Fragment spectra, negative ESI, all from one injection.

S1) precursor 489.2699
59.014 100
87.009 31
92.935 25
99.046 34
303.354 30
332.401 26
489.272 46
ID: Ion formula probably C24H41O10-. This scan alone may not settle the call. The spectrum may be mixed. Eluted at 13.9 min. Collision energy 30.
Peaks: m/z 59.014 C2H3O2-; m/z 87.009 C3H3O3-; m/z 99.046 C5H7O2-; m/z 489.272 C24H41O10- precursor

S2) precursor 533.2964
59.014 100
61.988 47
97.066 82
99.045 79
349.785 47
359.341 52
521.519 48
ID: Ion formula probably C26H45O11-. Another ion of the same compound would help confirm this. The spectrum may be mixed. Eluted at 13.9 min. Collision energy 30.
Peaks: m/z 59.014 C2H3O2-; m/z 97.066 C6H9O-; m/z 99.045 C5H7O2-

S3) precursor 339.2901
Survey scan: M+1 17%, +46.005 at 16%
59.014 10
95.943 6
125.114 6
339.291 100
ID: Ion formula probably C21H39O3-. Eluted at 13.9 min. Collision energy 30.

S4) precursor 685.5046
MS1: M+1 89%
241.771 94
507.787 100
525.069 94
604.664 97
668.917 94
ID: Likely inorganic or metal-containing ion. Eluted at 13.9 min. Collision energy 30.

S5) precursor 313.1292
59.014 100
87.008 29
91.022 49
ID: Ion formula probably C15H21O7-. This scan alone may not settle the call. The spectrum may be mixed. Eluted at 13.9 min. Collision energy 30.
Peaks: m/z 59.014 C2H3O2-; m/z 87.008 C3H3O3-

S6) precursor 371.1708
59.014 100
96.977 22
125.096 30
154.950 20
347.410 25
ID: Ion formula probably C18H27O8-. The spectrum may be mixed. Eluted at 13.9 min. Collision energy 30.
Peaks: m/z 59.014 C2H3O2-; m/z 125.096 C8H13O-

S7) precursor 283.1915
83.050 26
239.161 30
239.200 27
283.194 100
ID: Ion formula probably C16H27O4-. The spectrum may be mixed. Eluted at 13.9 min. Collision energy 30.

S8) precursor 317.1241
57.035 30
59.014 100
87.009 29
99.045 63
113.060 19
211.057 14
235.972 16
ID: Ion formula C14H21O8-; adduct and structure open. This scan alone may not settle the call. The spectrum may be mixed. Eluted at 13.9 min. Collision energy 30.
Peaks: m/z 57.035 C3H5O-; m/z 59.014 C2H3O2-; m/z 87.009 C3H3O3-; m/z 99.045 C5H7O2-; m/z 113.060 C6H9O2-

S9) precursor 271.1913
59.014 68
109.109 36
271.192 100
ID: Ion formula C15H27O4-; adduct and structure open. This scan alone may not settle the call. The spectrum may be mixed. Eluted at 13.9 min. Collision energy 30.
Peaks: m/z 59.014 C2H3O2-; m/z 271.192 C15H27O4- precursor

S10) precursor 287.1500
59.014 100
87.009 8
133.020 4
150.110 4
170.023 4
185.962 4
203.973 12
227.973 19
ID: Ion formula probably C14H23O6-. The spectrum may be mixed. Eluted at 13.9 min. Collision energy 30.
Peaks: m/z 59.014 C2H3O2-; m/z 87.009 C3H3O3-

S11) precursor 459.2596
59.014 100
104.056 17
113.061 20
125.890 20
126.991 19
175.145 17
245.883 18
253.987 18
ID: Ion formula probably C23H39O9-. This scan alone may not settle the call. The spectrum may be mixed. Eluted at 13.9 min. Collision energy 30.
Peaks: m/z 59.014 C2H3O2-; m/z 113.061 C6H9O2-

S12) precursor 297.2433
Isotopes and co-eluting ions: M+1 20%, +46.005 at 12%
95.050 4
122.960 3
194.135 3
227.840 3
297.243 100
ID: Ion formula C18H33O3-; adduct and structure open. Eluted at 13.9 min. Collision energy 30.

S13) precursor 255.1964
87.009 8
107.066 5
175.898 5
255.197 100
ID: Ion formula C15H27O3-; adduct and structure open. The spectrum may be mixed. Eluted at 13.9 min. Collision energy 30.

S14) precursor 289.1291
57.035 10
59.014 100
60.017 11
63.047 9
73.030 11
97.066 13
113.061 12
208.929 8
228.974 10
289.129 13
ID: Ion formula probably C13H21O7-. The spectrum may be mixed. Eluted at 13.9 min. Collision energy 30.
Peaks: m/z 57.035 C3H5O-; m/z 59.014 C2H3O2-; m/z 73.030 C3H5O2-; m/z 97.066 C6H9O-; m/z 113.061 C6H9O2-; m/z 289.129 C13H21O7- precursor

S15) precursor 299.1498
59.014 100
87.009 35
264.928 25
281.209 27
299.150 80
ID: Ion formula probably C15H23O6-. This scan alone may not settle the call. The spectrum may be mixed. Eluted at 13.9 min. Collision energy 30.
Peaks: m/z 59.014 C2H3O2-; m/z 87.009 C3H3O3-; m/z 299.150 C15H23O6- precursor

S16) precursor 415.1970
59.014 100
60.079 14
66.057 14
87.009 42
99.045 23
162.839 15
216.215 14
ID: Ion formula probably C20H31O9-. The spectrum may be mixed. Eluted at 13.9 min. Collision energy 30.
Peaks: m/z 59.014 C2H3O2-; m/z 87.009 C3H3O3-; m/z 99.045 C5H7O2-

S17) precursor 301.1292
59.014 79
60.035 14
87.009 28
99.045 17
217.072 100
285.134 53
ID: Ion formula probably C14H21O7-. This scan alone may not settle the call. The spectrum may be mixed. Eluted at 13.9 min. Collision energy 30.
Peaks: m/z 59.014 C2H3O2-; m/z 87.009 C3H3O3-; m/z 99.045 C5H7O2-; m/z 217.072 C9H13O6- (loss of C5H8O)

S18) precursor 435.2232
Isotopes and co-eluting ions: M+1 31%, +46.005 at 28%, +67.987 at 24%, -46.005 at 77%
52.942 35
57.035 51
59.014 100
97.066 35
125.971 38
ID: Ion formula probably C20H35O10-. This scan alone may not settle the call. Eluted at 13.9 min. Collision energy 30.
Peaks: m/z 57.035 C3H5O-; m/z 59.014 C2H3O2-; m/z 97.066 C6H9O-

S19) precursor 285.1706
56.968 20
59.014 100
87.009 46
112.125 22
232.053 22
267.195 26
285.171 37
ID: Ion formula C15H25O5-; adduct and structure open. This scan alone may not settle the call. The spectrum may be mixed. Eluted at 13.9 min. Collision energy 30.
Peaks: m/z 59.014 C2H3O2-; m/z 87.009 C3H3O3-; m/z 285.171 C15H25O5- precursor

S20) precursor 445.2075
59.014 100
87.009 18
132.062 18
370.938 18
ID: Ion formula probably C21H33O10-. This scan alone may not settle the call. The spectrum may be mixed. Eluted at 13.9 min. Collision energy 30.
Peaks: m/z 59.014 C2H3O2-; m/z 87.009 C3H3O3-

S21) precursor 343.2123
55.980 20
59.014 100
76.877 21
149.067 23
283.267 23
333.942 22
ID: Ion formula probably C18H31O6-. The spectrum may be mixed. Eluted at 13.9 min. Collision energy 30.

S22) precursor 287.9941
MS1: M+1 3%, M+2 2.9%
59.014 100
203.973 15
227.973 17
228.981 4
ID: Precursor loses C2H4O2 to 227.973. Tentative formulas, best first: C8H8N3O5P2- (score 0.66, explains 96%); C6H11NO8PS- (score 0.17, explains 92%). The first would be C8H9N3O5P2 as [M-H]-. Assuming C8H8N3O5P2-: fragment formulas: 227.973 C6H4N3O3P2-, 203.973 C4H4N3O3P2-, 59.014 C2H3O2-. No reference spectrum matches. Eluted at 13.9 min. Collision energy 30.

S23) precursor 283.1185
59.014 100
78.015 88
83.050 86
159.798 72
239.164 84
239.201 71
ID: Ion formula C14H19O6-; adduct and structure open. This scan alone may not settle the call. The spectrum may be mixed. Eluted at 14.0 min. Collision energy 30.

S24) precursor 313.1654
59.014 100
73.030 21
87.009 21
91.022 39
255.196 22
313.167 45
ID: Ion formula probably C16H25O6-. This scan alone may not settle the call. The spectrum may be mixed. Eluted at 14.0 min. Collision energy 30.
Peaks: m/z 59.014 C2H3O2-; m/z 73.030 C3H5O2-; m/z 87.009 C3H3O3-; m/z 313.167 C16H25O6- precursor

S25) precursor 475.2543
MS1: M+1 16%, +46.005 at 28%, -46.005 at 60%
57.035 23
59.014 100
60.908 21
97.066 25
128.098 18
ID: Ion formula probably C23H39O10-. This scan alone may not settle the call. Eluted at 14.0 min. Collision energy 30.
Peaks: m/z 57.035 C3H5O-; m/z 59.014 C2H3O2-; m/z 97.066 C6H9O-

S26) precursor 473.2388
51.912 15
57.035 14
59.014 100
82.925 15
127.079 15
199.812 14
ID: Ion formula probably C23H37O10-. This scan alone may not settle the call. The spectrum may be mixed. Eluted at 14.0 min. Collision energy 30.
Peaks: m/z 57.035 C3H5O-; m/z 59.014 C2H3O2-

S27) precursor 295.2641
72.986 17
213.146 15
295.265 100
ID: Ion formula C19H35O2-; adduct and structure open. May be an in-source fragment. The spectrum may be mixed. Eluted at 14.0 min. Collision energy 30.

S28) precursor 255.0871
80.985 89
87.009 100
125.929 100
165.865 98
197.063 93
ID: Ion formula probably C12H15O6-. The spectrum may be mixed. Eluted at 14.0 min. Collision energy 30.

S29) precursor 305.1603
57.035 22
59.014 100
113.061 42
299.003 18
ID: Ion formula probably C14H25O7-. The spectrum may be mixed. Eluted at 14.0 min. Collision energy 30.
Peaks: m/z 57.035 C3H5O-; m/z 59.014 C2H3O2-; m/z 113.061 C6H9O2-

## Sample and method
Sample origin: Caenorhabditis elegans
Acquired on: Thermo Orbitrap ID-X Tribrid
Run details: time: day 1 adult; material: whole worms (day 1 adults); medium: NGM plates with OP50, 51 mM NaCl; method: negative mode lipidomics, C18; genotype: osm-8(dr170) ptr-23(dr180) double mutant; sample source: C.Elegans tissue
Study: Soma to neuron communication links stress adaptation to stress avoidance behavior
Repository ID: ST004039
